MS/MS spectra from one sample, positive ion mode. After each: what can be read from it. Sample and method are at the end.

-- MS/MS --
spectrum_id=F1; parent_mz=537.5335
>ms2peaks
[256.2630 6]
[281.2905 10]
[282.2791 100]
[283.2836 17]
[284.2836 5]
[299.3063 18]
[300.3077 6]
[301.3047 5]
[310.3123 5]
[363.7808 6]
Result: Likely formula C34H68N2O2 ([M+H]+, ion C34H69N2O2+). A better scan would help confirm this. Estimated probability 0.70. Retention time: 661 s.
Possible structures for C34H68N2O2 [M+H]+ (probability): N-[2-(hexadecanoylamino)ethyl]hexadecanamide, CCCCCCCCCCCCCCCC(=O)NCCNC(=O)CCCCCCCCCCCCCCC: 21% | 2-hexyl-N-[2-(2-hexyldecanoylamino)ethyl]decanamide, CCCCCCCCC(CCCCCC)C(=O)NCCNC(=O)C(CCCCCC)CCCCCCCC: 3% | something else: 76%
Peaks: 256.2630 C16H34NO+ | 282.2791 C18H36NO+ | 299.3063 C18H39N2O+ | 310.3123 C20H40NO+

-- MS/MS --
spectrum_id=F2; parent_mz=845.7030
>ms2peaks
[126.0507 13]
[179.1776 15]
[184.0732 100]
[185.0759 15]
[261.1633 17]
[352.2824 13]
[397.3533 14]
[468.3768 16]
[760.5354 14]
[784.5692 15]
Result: Tentative composition C48H98N2O7P+. A better scan would help confirm this. Estimated probability 0.72. Retention time: 506 s.
Peaks: 352.2824 C21H38NO3+

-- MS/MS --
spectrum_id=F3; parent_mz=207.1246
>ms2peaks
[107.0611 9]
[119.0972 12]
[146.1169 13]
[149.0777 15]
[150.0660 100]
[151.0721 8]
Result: Candidate ion formulas, none certain: C10H15N4O+ 0.40. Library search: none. Retention time: 702 s.

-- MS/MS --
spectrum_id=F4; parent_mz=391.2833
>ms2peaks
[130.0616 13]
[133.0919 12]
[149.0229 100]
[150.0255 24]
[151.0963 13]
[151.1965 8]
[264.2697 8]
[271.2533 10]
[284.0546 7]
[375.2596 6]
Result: Tentative composition C24H39O4+. Estimated probability 0.66. Retention time: 590 s.
Peaks: 149.0229 C8H5O3+ | 151.0963 C6H15O4+

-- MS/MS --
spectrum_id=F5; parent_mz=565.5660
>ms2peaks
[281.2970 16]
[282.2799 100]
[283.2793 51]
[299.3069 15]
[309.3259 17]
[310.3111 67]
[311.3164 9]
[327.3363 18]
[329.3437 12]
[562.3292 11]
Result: Tentative composition C36H73N2O2+. Estimated probability 0.57. Retention time: 653 s.
Possible structures for C36H72N2O2 [M+H]+ (probability): N-[2-(hexadecanoylamino)ethyl]octadecanamide, CCCCCCCCCCCCCCCCCC(=O)NCCNC(=O)CCCCCCCCCCCCCCC: 20% | N-[4-(hexadecanoylamino)butyl]hexadecanamide, CCCCCCCCCCCCCCCC(=O)NCCCCNC(=O)CCCCCCCCCCCCCCC: 6% | something else: 74%
Peaks: 281.2970 C18H37N2+ | 282.2799 C18H36NO+ | 299.3069 C18H39N2O+ | 309.3259 C20H41N2+ | 310.3111 C20H40NO+ | 327.3363 C20H43N2O+ | 329.3437 C21H45O2+

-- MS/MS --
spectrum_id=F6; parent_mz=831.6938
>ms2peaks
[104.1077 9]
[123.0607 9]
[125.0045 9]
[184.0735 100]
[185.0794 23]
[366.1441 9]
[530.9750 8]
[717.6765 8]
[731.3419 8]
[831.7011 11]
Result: Tentative composition C47H96N2O7P+. Estimated probability 0.74. Retention time: 429 s.
Peaks: 104.1077 C5H14NO+ | 831.7011 precursor

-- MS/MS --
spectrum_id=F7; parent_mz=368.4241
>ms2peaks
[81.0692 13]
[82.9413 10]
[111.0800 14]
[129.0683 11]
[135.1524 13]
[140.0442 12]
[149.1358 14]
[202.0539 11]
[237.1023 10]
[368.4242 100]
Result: Tentative composition C25H54N+. A better scan would help confirm this. Retention time: 643 s.

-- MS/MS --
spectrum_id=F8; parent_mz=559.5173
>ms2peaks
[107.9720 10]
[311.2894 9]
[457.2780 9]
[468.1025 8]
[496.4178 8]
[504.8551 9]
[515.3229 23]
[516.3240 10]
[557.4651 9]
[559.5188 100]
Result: Tentative composition C34H68N2NaO2+. Another ion of the same compound would help confirm this. Retention time: 662 s.

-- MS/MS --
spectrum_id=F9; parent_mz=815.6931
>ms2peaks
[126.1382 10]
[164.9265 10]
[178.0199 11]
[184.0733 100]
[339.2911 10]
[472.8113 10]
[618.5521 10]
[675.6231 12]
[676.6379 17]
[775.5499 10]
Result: Tentatively the lipid SM 42:1;O2 (C47H95N2O6P, [M+H]+). A better scan would help confirm this. Estimated probability 0.67. Retention time: 443 s.
Peaks: 676.6379 C40H87NO4P+

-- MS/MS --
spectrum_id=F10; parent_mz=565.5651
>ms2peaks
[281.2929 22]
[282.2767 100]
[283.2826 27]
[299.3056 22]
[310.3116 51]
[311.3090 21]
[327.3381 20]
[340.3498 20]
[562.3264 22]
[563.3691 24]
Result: Composition C36H73N2O2+; not identified further. A better scan would help confirm this. Retention time: 603 s.

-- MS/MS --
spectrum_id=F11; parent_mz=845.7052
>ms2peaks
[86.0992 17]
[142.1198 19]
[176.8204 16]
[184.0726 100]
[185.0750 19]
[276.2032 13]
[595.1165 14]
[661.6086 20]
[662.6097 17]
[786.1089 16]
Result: Tentative composition C48H98N2O7P+. A better scan would help confirm this. Retention time: 480 s.

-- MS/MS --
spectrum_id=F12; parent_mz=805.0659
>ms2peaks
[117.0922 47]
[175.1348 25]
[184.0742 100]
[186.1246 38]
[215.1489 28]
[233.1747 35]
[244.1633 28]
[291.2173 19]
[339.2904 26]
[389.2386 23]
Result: Small ions: 117.0922 C6H13O2+. No confident formula. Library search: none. Retention time: 612 s.

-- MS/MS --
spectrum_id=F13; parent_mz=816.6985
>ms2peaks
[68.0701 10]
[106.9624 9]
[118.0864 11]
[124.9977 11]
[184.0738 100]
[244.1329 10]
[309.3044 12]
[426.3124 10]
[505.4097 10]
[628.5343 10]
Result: Tentative composition C47H96N2O6P+. The selected precursor is its M+1 isotope peak. Estimated probability 0.66. Retention time: 440 s.

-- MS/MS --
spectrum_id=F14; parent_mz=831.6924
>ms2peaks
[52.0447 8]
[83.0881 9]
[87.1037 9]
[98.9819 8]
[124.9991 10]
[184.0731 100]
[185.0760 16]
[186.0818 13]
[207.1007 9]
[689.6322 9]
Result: Probably SM 42:1;O3, C47H95N2O7P, as [M+H]+. Estimated probability 0.74. Retention time: 454 s.
Peaks: 207.1007 C12H15O3+

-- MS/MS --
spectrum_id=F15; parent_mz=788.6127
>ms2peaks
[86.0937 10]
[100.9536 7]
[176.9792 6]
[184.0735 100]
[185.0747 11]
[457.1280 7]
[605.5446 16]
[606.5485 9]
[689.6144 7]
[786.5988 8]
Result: Tentative composition C44H87NO8P+. Estimated probability 0.74. Retention time: 457 s.
Peaks: 176.9792 CH6O8P+ | 606.5485 C38H72NO4+

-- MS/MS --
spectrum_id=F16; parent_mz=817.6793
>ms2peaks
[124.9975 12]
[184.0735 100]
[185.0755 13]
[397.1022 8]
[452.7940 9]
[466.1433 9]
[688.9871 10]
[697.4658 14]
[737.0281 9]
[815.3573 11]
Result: Tentative composition C46H94N2O7P+. Estimated probability 0.74. Retention time: 428 s.
Peaks: 124.9975 C4HN2O3+

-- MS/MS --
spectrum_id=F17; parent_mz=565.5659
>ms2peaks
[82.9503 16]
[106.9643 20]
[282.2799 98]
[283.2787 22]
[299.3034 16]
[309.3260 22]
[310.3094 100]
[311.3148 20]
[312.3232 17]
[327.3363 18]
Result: Tentative composition C36H73N2O2+. Retention time: 691 s.

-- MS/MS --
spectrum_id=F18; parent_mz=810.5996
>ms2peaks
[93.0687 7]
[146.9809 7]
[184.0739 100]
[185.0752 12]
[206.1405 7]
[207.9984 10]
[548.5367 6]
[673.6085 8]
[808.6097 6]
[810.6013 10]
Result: Probably PC 38:4, C46H84NO8P, as [M+H]+. Estimated probability 0.81. Retention time: 514 s.
Peaks: 93.0687 C7H9+ | 206.1405 C9H20NO4+ | 810.6013 precursor

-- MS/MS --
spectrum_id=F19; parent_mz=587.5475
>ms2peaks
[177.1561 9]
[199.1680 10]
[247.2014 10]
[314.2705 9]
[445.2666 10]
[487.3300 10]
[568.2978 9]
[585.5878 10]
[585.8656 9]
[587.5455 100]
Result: Tentative composition C36H72N2NaO2+. Another ion of the same compound would help confirm this. Retention time: 651 s.

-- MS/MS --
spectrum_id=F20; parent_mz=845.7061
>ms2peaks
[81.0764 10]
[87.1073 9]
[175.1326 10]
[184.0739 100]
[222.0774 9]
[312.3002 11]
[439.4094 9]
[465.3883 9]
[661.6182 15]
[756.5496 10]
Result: Probably PC O-40:2, C48H94NO7P, as [M+NH4]+. A better scan would help confirm this. Estimated probability 0.70. Retention time: 557 s.
Peaks: 175.1326 C9H19O3+ | 222.0774 C11H12NO4+ | 661.6182 C43H81O4+

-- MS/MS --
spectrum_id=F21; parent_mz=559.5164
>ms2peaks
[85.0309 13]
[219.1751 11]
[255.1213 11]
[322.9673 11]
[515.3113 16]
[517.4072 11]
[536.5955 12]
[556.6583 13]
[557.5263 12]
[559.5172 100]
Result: Tentative composition C34H68N2NaO2+. Another ion of the same compound would help confirm this. Retention time: 625 s.

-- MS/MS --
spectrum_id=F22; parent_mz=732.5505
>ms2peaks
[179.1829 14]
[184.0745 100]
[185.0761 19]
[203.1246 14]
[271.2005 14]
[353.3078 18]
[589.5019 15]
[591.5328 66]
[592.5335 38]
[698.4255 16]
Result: Tentative composition C40H79NO8P+. Likely class: Glycerophospholipids. Estimated probability 0.86. Retention time: 680 s.
Peaks: 591.5328 C38H71O4+ | 592.5335 C37H70NO4+

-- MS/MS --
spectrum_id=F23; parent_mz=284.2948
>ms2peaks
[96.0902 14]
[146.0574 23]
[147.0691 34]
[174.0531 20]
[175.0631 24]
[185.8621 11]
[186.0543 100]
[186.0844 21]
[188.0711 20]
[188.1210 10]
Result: Tentative composition C18H38NO+. Some main peaks are unassigned, so the spectrum may be mixed. Retention time: 548 s.

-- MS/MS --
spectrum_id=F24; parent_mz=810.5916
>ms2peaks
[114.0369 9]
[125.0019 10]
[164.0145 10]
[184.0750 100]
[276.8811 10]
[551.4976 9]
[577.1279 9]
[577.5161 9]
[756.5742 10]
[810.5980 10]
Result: Tentative composition C44H86NNaO8P+. Another ion of the same compound would help confirm this. Estimated probability 0.63. Retention time: 472 s.

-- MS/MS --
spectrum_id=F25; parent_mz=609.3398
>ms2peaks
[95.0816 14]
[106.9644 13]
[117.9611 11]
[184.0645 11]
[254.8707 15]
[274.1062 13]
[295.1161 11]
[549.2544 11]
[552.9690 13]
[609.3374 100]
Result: Tentative composition C34H50NaO8+. Another ion of the same compound would help confirm this. Retention time: 473 s.

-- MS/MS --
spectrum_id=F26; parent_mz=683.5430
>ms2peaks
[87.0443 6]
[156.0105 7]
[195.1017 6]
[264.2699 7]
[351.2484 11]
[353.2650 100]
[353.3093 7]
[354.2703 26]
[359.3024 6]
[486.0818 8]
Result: Composition C38H76NaO8+; not identified further. A better scan would help confirm this. Estimated probability 0.92. Retention time: 504 s.
Peaks: 87.0443 C4H7O2+ | 195.1017 C11H15O3+ | 351.2484 C19H36NaO4+ | 353.2650 C19H38NaO4+

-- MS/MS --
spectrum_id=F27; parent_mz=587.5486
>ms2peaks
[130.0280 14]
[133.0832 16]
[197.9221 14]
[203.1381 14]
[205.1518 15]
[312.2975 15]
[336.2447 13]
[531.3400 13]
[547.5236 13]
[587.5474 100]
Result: Tentative composition C36H72N2NaO2+. Another ion of the same compound would help confirm this. Some main peaks are unassigned, so the spectrum may be mixed. Retention time: 685 s.

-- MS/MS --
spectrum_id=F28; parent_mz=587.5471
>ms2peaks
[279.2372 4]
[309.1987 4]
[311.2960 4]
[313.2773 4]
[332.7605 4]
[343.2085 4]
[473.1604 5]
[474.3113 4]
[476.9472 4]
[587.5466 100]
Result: Composition C36H72N2NaO2+; not identified further. Another ion of the same compound would help confirm this. Retention time: 619 s.

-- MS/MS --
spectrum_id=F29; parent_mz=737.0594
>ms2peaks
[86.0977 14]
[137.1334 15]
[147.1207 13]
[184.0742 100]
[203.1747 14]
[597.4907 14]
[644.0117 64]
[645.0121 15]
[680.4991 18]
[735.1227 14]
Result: Small ions: 137.1334 C10H17+, 86.0977 C5H12N+. No confident formula. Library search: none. Retention time: 404 s.

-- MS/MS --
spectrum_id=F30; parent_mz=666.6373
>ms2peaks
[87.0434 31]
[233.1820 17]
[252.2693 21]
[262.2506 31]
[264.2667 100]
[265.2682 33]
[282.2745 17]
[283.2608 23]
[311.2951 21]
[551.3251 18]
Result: Tentative composition C42H84NO4+. Retention time: 583 s.

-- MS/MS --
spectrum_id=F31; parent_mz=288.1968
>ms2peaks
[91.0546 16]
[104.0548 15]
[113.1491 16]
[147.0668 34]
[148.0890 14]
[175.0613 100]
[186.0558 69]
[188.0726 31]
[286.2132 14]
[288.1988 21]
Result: Composition C18H26NO2+; not identified further. Some main peaks are unassigned, so the spectrum may be mixed. Retention time: 538 s.

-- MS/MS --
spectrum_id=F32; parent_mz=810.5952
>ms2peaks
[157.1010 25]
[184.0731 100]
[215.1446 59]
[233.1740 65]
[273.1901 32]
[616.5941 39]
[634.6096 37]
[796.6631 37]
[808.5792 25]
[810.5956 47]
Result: Tentatively the lipid PC 38:4 (C46H84NO8P, [M+H]+). A better scan would help confirm this. Estimated probability 0.61. Retention time: 611 s.
Peaks: 157.1010 C12H13+ | 215.1446 C15H19O+ | 233.1740 C12H25O4+ | 810.5956 precursor

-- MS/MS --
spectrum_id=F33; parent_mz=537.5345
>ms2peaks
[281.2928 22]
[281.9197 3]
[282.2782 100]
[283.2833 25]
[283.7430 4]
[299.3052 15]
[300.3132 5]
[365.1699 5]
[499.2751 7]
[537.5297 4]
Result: Likely formula C34H68N2O2 ([M+H]+, ion C34H69N2O2+). A better scan would help confirm this. Estimated probability 0.70. Retention time: 625 s.
Possible structures for C34H68N2O2 [M+H]+ (probability): N-[2-(hexadecanoylamino)ethyl]hexadecanamide, CCCCCCCCCCCCCCCC(=O)NCCNC(=O)CCCCCCCCCCCCCCC: 24% | something else: 76%
Peaks: 281.2928 C18H37N2+ | 282.2782 C18H36NO+ | 299.3052 C18H39N2O+ | 537.5297 precursor

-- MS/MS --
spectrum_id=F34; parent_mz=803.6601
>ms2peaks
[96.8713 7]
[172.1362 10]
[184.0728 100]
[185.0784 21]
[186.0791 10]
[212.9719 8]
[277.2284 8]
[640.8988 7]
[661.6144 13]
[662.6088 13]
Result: Tentative composition C45H92N2O7P+. Retention time: 470 s.
Peaks: 662.6088 C42H80NO4+

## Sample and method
MS platform: maXis
Run type: blank
Data set: CF Strains ASM Media
